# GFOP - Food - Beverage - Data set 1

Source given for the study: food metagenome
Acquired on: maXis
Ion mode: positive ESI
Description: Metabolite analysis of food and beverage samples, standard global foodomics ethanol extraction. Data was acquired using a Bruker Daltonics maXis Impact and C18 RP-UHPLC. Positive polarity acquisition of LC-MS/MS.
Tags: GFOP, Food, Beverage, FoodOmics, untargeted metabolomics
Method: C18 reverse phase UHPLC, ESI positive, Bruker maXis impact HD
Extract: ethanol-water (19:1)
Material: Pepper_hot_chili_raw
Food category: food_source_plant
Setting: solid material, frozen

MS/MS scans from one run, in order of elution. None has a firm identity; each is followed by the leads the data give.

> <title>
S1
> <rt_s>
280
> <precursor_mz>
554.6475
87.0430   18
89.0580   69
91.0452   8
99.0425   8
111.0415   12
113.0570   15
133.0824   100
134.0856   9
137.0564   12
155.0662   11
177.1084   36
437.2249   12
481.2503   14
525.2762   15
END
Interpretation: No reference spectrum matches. No confident formula. Fragments with one fitting formula: 87.0430 C4H7O2+.

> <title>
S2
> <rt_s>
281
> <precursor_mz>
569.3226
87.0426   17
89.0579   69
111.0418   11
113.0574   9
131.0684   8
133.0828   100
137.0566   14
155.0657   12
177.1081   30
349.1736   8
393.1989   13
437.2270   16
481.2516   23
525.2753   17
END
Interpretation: Tentative composition C32H50KO6+. This ion alone may not settle the call. Some main peaks are unassigned, so the spectrum may be mixed.

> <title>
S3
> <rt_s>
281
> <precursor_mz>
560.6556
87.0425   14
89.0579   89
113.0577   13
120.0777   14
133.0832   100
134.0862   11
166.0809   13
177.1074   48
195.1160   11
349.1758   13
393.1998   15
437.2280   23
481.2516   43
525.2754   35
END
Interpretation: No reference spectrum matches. No confident formula.

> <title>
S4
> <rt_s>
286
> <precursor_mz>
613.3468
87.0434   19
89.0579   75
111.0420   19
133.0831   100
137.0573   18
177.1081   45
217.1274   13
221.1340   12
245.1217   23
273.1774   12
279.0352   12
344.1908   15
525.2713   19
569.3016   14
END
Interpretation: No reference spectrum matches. No confident formula. Fragments with one fitting formula: 87.0434 C4H7O2+.

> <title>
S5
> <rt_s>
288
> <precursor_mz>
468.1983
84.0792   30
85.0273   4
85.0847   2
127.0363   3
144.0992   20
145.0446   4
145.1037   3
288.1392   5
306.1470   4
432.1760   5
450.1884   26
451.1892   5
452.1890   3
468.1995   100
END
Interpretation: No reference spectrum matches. No confident formula. Neutral losses: H2O to 450.1884, 2 H2O to 432.1760, C6H10O5 to 306.1470.

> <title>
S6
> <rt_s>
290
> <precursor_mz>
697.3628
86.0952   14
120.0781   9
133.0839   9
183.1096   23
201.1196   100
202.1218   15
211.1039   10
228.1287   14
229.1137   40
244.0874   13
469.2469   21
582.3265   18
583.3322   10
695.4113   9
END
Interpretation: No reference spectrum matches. No confident formula. Fragments with one fitting formula: 86.0952 C5H12N+.

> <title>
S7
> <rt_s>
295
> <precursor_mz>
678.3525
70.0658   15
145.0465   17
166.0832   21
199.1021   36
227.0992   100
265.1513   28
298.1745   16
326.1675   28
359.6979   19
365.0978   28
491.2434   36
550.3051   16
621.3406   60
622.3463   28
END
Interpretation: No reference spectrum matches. No confident formula. Fragments with one fitting formula: 70.0658 C4H8N+. Commonly read as 70.0658 (proline immonium), though other structures fit.

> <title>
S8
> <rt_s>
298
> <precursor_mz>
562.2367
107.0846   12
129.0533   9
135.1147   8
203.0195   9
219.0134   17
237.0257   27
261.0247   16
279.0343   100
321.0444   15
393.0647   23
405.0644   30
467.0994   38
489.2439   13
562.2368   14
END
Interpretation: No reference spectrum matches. No confident formula. Fragments with one fitting formula: 107.0846 C8H11+.

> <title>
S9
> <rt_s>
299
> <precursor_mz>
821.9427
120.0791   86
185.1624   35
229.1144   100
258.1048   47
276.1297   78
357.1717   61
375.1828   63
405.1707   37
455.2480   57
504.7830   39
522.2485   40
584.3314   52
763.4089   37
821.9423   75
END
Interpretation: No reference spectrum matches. No confident formula.

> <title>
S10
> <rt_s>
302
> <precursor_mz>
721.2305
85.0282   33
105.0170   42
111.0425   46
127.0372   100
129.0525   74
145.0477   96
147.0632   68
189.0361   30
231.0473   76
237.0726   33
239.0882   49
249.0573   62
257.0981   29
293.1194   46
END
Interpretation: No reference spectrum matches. Formula candidates: C32H42NaO17+ 0.26. Fragments with one fitting formula: 105.0170 C3H5O4+, 85.0282 C4H5O2+.

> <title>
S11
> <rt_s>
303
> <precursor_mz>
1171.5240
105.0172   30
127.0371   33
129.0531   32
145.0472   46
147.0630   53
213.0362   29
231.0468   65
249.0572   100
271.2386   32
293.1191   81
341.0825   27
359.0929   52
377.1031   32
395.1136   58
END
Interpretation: Tentative composition C53H85O28+. What was isolated is the M+2 isotope of that ion.

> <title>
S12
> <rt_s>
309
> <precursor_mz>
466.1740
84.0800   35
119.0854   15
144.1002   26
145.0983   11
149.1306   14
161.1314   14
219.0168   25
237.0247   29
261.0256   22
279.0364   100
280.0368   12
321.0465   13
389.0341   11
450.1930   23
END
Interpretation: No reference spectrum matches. No confident formula. Fragments with one fitting formula: 119.0854 C9H11+, 84.0800 C5H10N+. Commonly read as 84.0800 (lysine or pipecolate immonium), though other structures fit.

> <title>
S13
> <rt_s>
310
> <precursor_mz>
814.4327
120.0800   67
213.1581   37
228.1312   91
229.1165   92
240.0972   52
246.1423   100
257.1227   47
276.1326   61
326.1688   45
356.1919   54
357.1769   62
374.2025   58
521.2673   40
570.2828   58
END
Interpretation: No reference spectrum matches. No confident formula. Fragments with one fitting formula: 120.0800 C8H10N+. Commonly read as 120.0800 (phenylalanine immonium), though other structures fit.

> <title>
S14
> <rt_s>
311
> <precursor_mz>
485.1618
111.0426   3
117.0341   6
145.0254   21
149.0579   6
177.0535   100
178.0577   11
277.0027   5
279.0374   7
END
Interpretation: Tentative composition C20H30NaO12+. This ion alone may not settle the call.
Assigned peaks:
  117.0341 = C8H5O+
  145.0254 = C7H6NaO2+
  149.0579 = C7H10NaO2+
  177.0535 = C10H9O3+

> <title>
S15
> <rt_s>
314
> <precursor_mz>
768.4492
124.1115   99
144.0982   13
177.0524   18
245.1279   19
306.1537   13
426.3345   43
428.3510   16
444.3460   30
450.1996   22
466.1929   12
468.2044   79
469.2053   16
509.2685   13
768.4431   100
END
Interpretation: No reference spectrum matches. No confident formula. Neutral losses: C12H20O10 to 444.3460. Fragments with one fitting formula: 124.1115 C8H14N+.

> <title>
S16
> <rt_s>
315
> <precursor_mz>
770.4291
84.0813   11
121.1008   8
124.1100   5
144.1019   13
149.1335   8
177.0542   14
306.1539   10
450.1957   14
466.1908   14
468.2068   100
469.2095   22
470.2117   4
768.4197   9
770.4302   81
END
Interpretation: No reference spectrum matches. No confident formula. Fragments with one fitting formula: 121.1008 C9H13+, 84.0813 C5H10N+.

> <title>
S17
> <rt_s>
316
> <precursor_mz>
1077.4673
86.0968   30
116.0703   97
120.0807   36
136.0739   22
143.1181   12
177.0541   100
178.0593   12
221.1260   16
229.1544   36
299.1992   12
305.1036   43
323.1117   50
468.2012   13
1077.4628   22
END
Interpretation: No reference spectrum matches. No confident formula. Fragments with one fitting formula: 143.1181 C7H15N2O+, 120.0807 C8H10N+, 116.0703 C5H10NO2+, 86.0968 C5H12N+. Commonly read as 120.0807 (phenylalanine immonium), 86.0968 (leucine or isoleucine immonium), though other structures fit.

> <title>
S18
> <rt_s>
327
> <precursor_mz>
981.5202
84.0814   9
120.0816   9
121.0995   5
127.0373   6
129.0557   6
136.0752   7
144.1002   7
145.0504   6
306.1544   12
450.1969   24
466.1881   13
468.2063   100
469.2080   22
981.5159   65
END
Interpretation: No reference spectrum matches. No confident formula. Fragments with one fitting formula: 120.0816 C8H10N+, 84.0814 C5H10N+.

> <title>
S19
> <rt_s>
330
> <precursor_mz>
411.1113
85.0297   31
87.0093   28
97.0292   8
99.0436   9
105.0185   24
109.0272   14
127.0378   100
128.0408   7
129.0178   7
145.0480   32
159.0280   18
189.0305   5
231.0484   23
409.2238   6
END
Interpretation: Tentative composition C15H23O13+.
Candidates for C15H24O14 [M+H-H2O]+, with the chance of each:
  O=C(O)CC(=O)OCC1OC(OC2C(CO)OC(O)C(O)C2O)C(O)C(O)C1O (in silico) 11%
  O=C(O)CC(=O)OCC1OC(OCC2OC(O)C(O)C(O)C2O)C(O)C(O)C1O (in silico) 6%
  none of these 83%
Assigned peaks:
  97.0292 = C5H5O2+
  99.0436 = C5H7O2+
  105.0185 = C3H5O4+
  109.0272 = C6H5O2+
  127.0378 = C6H7O3+
  129.0178 = C5H5O4+
  159.0280 = C6H7O5+
  231.0484 = C9H11O7+

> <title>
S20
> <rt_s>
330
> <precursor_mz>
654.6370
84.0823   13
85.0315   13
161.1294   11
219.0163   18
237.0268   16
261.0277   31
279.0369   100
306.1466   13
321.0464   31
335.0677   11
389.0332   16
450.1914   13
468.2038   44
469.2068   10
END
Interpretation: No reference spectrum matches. No confident formula.

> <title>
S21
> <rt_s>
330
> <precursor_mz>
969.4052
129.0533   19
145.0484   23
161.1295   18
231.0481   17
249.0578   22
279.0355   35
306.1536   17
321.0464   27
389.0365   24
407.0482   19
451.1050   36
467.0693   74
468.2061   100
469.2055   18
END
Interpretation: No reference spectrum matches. No confident formula.

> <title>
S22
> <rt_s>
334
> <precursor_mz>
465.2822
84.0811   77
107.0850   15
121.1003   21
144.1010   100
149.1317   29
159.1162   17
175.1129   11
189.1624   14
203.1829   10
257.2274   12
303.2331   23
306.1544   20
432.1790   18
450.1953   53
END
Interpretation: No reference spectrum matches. No confident formula. Fragments with one fitting formula: 159.1162 C12H15+, 149.1317 C11H17+, 121.1003 C9H13+, 107.0850 C8H11+, 84.0811 C5H10N+. Commonly read as 84.0811 (lysine or pipecolate immonium), though other structures fit.

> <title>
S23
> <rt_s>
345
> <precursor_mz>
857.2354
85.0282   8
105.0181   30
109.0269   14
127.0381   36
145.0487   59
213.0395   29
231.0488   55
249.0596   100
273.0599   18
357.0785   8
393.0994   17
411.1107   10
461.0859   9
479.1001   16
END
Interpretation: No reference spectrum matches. No confident formula. Fragments with one fitting formula: 105.0181 C3H5O4+, 85.0282 C4H5O2+.

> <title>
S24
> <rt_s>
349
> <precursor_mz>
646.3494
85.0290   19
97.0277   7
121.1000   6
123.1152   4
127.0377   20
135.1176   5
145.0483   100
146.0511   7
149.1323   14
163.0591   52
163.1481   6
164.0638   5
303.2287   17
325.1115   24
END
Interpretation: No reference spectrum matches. No confident formula. Fragments with one fitting formula: 163.1481 C12H19+, 149.1323 C11H17+, 85.0290 C4H5O2+.

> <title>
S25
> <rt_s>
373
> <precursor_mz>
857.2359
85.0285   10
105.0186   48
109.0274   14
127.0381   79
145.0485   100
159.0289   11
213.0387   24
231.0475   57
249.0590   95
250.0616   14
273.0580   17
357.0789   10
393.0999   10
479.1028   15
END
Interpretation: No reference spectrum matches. No confident formula. Fragments with one fitting formula: 105.0186 C3H5O4+, 85.0285 C4H5O2+.

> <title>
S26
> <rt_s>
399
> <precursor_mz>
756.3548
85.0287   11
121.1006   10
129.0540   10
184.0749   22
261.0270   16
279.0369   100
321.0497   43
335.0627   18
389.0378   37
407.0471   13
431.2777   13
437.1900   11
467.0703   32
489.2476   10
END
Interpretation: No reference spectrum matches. No confident formula. Fragments with one fitting formula: 121.1006 C9H13+, 85.0287 C4H5O2+.

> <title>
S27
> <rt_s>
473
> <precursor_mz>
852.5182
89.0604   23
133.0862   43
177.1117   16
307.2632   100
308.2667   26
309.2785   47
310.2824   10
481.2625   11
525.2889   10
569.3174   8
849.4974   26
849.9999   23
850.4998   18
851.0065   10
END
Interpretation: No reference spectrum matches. No confident formula. Fragments with one fitting formula: 133.0862 C6H13O3+, 89.0604 C4H9O2+. Commonly read as 133.0862 (polyethylene glycol unit), 89.0604 (polyethylene glycol unit), though other structures fit.

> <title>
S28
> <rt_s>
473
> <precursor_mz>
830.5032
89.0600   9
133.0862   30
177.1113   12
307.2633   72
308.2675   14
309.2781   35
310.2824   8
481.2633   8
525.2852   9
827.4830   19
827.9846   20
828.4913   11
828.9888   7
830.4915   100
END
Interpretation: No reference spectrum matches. No confident formula. Fragments with one fitting formula: 133.0862 C6H13O3+, 89.0600 C4H9O2+. Commonly read as 133.0862 (polyethylene glycol unit), though other structures fit.

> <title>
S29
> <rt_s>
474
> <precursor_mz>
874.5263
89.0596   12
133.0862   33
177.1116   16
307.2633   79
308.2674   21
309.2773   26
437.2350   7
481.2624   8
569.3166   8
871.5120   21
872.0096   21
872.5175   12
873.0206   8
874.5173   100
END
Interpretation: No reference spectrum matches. No confident formula. Fragments with one fitting formula: 133.0862 C6H13O3+, 89.0596 C4H9O2+. Commonly read as 133.0862 (polyethylene glycol unit), 89.0596 (polyethylene glycol unit), though other structures fit.
